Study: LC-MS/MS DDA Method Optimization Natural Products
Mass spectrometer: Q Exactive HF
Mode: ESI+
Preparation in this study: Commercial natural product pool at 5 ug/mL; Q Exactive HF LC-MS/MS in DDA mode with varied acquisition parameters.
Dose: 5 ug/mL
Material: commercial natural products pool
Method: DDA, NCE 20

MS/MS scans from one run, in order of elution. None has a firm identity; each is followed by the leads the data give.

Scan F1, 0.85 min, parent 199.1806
  61.0112: 11
  74.0970: 100 (C4H12N+)
  83.0860: 5 (C6H11+)
  100.0761: 31 (C5H10NO+ (C6H13N lost))
  152.9513: 3
  175.9738: 11
  176.9697: 22
  199.1807: 59 (precursor)
Which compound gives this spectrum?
C11H23N2O+; most likely C11H22N2O as [M+H]+. No structure assigned. A better scan would help confirm this. Estimated probability 0.92.
Possible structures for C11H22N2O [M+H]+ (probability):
3-cyclohexyl-1,1-diethylurea, CCN(CC)C(=O)NC1CCCCC1 0.16
something else 0.84

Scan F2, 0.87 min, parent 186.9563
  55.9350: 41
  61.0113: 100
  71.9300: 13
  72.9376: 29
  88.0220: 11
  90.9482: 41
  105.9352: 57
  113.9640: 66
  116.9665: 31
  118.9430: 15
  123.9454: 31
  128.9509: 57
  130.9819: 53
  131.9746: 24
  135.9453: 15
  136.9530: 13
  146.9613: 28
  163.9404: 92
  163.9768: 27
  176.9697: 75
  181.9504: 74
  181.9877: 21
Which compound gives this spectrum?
Likely inorganic or metal-containing ion. Estimated probability 0.80.

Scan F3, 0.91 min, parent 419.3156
  53.8933: 7
  55.0570: 6
  57.0705: 36 (C4H9+)
  71.0861: 100 (C5H11+)
  85.1018: 61 (C6H13+)
  127.1483: 13 (C9H19+)
  149.0233: 55 (C8H5O3+)
  167.0337: 10 (C8H7O4+)
  219.9622: 19
  289.9908: 6
Annotation?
C26H43O4+; most likely C26H42O4 as [M+H]+. No structure assigned. Estimated probability 0.95.
Possible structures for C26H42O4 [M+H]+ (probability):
Diisononyl phthalate, CC(C)CCCCCCOC(=O)c1ccccc1C(=O)OCCCCCCC(C)C 0.30
Bis(3,5,5-trimethylhexyl) phthalate, CC(CCOC(=O)c1ccccc1C(=O)OCCC(C)CC(C)(C)C)CC(C)(C)C 0.05
bis(2,4-dimethylheptyl) benzene-1,2-dicarboxylate, CCCC(C)CC(C)COC(=O)c1ccccc1C(=O)OCC(C)CC(C)CCC 0.03
something else 0.62
